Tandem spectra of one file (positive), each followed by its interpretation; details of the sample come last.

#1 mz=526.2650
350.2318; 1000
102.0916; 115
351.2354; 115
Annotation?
Losses from the precursor: C6H8O6 to 350.2318. Small ions: 102.0916 C5H12NO+. Tentative formulas, best first: C26H40NO10+ (score 0.76, explains 79%).

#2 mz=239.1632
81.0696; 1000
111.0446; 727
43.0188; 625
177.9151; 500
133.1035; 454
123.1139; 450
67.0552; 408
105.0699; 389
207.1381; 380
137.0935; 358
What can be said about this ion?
Small ions: 105.0699 C8H9+, 81.0696 C6H9+.

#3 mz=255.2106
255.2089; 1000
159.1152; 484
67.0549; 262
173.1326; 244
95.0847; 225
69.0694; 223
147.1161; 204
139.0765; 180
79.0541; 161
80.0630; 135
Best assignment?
Tentative composition C19H27+.

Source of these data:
Sample origin: Homo sapiens
Acquired on: 6545 Q-TOF LC/MS
Dataset: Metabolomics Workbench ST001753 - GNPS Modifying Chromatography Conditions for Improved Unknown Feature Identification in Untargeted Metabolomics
